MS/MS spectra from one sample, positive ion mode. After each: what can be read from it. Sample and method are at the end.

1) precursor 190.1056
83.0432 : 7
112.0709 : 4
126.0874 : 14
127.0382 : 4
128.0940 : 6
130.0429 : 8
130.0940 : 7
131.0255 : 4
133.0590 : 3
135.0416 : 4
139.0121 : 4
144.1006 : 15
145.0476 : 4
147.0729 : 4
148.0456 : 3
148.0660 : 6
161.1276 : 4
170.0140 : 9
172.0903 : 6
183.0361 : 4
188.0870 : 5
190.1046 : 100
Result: Ion formula probably C8H16NO4+. A better scan would help confirm this. It comes off at 0.3 min.

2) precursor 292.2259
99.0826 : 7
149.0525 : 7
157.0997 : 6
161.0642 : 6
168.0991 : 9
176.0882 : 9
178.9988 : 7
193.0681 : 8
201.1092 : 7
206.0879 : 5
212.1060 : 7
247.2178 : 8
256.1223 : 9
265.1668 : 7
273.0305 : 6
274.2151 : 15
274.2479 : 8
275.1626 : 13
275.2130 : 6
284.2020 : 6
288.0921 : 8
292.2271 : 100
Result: Ion formula probably C18H30NO2+. A better scan would help confirm this. It comes off at 3.2 min.

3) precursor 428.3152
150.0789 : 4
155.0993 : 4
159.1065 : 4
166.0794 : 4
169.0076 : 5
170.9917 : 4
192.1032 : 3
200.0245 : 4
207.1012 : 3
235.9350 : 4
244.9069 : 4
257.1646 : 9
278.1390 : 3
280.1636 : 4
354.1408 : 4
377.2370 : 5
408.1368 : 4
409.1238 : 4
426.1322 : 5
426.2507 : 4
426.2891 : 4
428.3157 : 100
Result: Composition C27H42NO3+; not identified further. Another ion of the same compound would help confirm this. It comes off at 3.2 min.

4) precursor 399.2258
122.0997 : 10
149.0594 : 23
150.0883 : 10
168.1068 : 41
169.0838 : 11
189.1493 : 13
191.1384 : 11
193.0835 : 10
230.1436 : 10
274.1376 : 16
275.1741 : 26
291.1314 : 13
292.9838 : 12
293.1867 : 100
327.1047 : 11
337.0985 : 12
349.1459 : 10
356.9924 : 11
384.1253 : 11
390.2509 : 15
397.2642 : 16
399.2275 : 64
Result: Ion C23H31N2O4+, likely [M+H]+ of C23H30N2O4; structure open. A better scan would help confirm this. Estimated probability 0.77. It comes off at 3.3 min.
Fragment ions: 399.2275: C23H31N2O4+ precursor; 291.1314: C15H19N2O4+; 275.1741: C16H23N2O2+; 193.0835: C11H13O3+; 191.1384: C8H19N2O3+; 189.1493: C10H21O3+; 169.0838: C9H13O3+; 149.0594: C9H9O2+

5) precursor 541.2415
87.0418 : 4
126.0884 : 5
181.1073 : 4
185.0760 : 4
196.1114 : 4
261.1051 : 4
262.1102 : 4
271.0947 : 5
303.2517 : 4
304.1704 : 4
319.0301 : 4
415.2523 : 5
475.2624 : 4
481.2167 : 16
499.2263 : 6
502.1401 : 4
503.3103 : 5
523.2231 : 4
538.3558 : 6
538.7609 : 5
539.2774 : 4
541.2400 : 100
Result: Ion formula probably C28H38NaO9+. A better scan would help confirm this. It comes off at 3.4 min.

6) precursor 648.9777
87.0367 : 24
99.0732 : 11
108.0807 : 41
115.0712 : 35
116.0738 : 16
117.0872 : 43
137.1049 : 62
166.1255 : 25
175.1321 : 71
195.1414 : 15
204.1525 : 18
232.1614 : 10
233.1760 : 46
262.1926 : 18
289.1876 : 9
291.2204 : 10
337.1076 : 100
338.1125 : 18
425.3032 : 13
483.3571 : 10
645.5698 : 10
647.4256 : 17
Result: Fragments with one fitting formula: 108.0807 C7H10N+. No confident formula. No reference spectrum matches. It comes off at 5.7 min.

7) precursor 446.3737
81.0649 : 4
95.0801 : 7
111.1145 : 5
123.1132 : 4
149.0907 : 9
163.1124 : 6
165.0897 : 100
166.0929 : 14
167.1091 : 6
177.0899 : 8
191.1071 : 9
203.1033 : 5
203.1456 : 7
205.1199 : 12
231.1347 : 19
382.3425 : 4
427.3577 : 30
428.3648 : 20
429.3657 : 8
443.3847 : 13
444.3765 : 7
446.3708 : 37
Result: Mass differences fit H2O to 428.3648. Ranked ion formulas (unconfirmed): C27H48N3O2+, score 0.80. If right, neutral C27H47N3O2, [M+H]+. Assuming C27H48N3O2+: fragments: 428.3648 C27H46N3O+, 191.1071 C12H15O2+, 177.0899 C11H13O2+, 165.0897 C10H13O2+, 163.1124 C11H15O+. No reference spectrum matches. It comes off at 5.8 min.

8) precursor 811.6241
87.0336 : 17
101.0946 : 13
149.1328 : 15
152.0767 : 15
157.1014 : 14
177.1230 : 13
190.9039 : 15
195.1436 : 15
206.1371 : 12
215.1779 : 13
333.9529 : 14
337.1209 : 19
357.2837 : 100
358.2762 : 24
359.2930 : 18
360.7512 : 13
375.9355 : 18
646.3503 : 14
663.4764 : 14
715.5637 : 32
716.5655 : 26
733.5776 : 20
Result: Mass differences fit C6H6 to 733.5776. Fragments with one fitting formula: 149.1328 C11H17+. No confident formula. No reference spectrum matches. It comes off at 6.4 min.

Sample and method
Species: Homo sapiens
Mass spectrometer: maXis
Sample: material: feces; clinical group: healthy
Dataset: DrugMetabolism
MassIVE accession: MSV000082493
